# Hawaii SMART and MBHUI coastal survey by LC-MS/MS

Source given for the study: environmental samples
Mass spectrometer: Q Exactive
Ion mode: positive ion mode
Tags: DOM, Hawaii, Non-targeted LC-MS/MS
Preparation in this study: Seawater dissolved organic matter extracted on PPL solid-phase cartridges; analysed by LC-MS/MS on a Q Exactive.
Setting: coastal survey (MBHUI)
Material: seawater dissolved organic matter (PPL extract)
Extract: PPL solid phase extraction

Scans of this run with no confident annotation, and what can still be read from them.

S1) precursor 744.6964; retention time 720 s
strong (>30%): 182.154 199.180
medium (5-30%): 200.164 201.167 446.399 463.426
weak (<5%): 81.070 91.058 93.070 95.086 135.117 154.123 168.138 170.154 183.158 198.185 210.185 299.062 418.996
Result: Tentative formulas, best first: C47H90N3O3+ (68% of fragment height).

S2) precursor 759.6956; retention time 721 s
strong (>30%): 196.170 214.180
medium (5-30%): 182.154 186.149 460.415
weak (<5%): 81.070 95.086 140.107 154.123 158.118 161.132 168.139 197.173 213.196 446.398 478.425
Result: Tentative formulas, best first: C48H91N2O4+ (84% of fragment height).

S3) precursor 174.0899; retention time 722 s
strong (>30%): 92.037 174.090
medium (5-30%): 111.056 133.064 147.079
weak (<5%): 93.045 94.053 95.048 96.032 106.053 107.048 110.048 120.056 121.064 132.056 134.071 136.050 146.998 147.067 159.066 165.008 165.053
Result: Precursor loses HCN to 147.079. By mass alone: 159.066 C8H7N4+, 134.071 C7H8N3+, 132.056 C7H6N3+.

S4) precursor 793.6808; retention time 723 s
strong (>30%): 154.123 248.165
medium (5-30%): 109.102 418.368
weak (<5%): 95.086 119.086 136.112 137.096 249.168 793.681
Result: By mass alone: 154.123 C9H16NO+, 109.102 C8H13+.

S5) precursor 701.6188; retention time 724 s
strong (>30%): 140.107 [C8H14NO+] 156.138 [C9H18NO+] 158.118 [C8H16NO2+] 355.070 359.028 384.326
medium (5-30%): 91.058 95.086 [C7H11+] 105.070 [C8H9+] 117.070 [C9H9+] 131.086 [C10H11+] 138.128 [C9H16N+] 139.112 [C9H15O+] 167.055 223.064 225.043 285.010 299.061 371.102 401.353 [C26H45N2O+] 429.089 665.597
Result: Likely formula C44H80N2O4 ([M+H]+, ion C44H81N2O4+). Likely class: Fatty Acyls. Estimated probability 0.86.

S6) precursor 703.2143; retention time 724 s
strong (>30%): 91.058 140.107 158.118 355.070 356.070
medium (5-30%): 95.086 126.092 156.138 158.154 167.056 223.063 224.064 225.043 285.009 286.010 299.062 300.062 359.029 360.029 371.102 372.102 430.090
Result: Reads as siloxane background ion. A better scan would help confirm this. Estimated probability 0.93.

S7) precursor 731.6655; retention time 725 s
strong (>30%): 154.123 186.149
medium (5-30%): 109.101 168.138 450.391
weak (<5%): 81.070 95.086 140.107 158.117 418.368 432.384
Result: Tentative formulas, best first: C46H87N2O4+ (85% of fragment height). If C46H87N2O4+: fragments: 432.384 C28H50NO2+, 186.149 C10H20NO2+, 168.138 C10H18NO+, 154.123 C9H16NO+, 109.101 C8H13+.

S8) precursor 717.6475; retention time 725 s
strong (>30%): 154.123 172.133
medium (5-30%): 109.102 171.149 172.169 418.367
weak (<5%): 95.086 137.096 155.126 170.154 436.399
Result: By mass alone: 172.133 C9H18NO2+, 154.123 C9H16NO+, 109.102 C8H13+. Tentative formulas, best first: C45H85N2O4+ (71% of fragment height).

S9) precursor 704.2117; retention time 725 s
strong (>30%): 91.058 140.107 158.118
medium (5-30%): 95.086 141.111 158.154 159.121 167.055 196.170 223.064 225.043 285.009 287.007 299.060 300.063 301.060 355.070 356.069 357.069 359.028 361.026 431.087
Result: By mass alone: 158.154 C9H20NO+, 158.118 C8H16NO2+, 140.107 C8H14NO+, 95.086 C7H11+.

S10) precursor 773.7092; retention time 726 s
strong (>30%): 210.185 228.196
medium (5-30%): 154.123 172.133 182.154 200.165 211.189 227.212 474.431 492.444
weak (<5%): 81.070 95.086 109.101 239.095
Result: By mass alone: 172.133 C9H18NO2+, 154.123 C9H16NO+.

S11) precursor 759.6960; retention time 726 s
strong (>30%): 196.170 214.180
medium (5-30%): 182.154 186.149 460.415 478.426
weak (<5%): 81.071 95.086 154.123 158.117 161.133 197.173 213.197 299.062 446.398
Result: Tentative formulas, best first: C48H91N2O4+ (88% of fragment height). If C48H91N2O4+: main product ions: 478.426 C30H56NO3+, 460.415 C30H54NO2+, 214.180 C12H24NO2+, 196.170 C12H22NO+, 186.149 C10H20NO2+, 182.154 C11H20NO+.

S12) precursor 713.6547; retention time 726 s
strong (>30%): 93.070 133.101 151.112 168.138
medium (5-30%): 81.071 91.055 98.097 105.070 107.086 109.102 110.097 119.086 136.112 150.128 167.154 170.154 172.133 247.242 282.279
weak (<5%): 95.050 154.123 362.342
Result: Tentative formulas, best first: C46H85N2O3+ (91% of fragment height). The first would be C46H84N2O3 as [M+H]+. If C46H85N2O3+: main product ions: 362.342 C24H44NO+, 282.279 C18H36NO+, 247.242 C18H31+, 172.133 C9H18NO2+, 170.154 C10H20NO+, 168.138 C10H18NO+, 167.154 C10H19N2+, 154.123 C9H16NO+, 151.112 C10H15O+, 150.128 C10H16N+, 136.112 C9H14N+, 133.101 C10H13+, 119.086 C9H11+, 110.097 C7H12N+, 109.102 C8H13+, 107.086 C8H11+, 105.070 C8H9+, 98.097 C6H12N+, 95.050 C6H7O+, 93.070 C7H9+, 91.055 C7H7+, 81.071 C6H9+.

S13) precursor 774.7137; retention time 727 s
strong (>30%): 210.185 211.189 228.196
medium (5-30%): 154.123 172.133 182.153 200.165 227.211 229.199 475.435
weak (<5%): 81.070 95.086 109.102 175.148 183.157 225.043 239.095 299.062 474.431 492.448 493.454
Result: By mass alone: 172.133 C9H18NO2+, 154.123 C9H16NO+.

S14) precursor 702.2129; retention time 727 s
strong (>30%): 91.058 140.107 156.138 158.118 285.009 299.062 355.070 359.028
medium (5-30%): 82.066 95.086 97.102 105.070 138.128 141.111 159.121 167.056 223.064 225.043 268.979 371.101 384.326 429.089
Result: Reads as siloxane background ion. Estimated probability 0.95.

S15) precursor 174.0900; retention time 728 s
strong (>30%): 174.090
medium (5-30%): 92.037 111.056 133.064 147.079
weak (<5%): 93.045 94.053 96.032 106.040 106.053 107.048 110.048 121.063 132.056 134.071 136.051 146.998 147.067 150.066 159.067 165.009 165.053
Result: Precursor loses HCN to 147.079. By mass alone: 159.067 C8H7N4+, 134.071 C7H8N3+, 132.056 C7H6N3+.
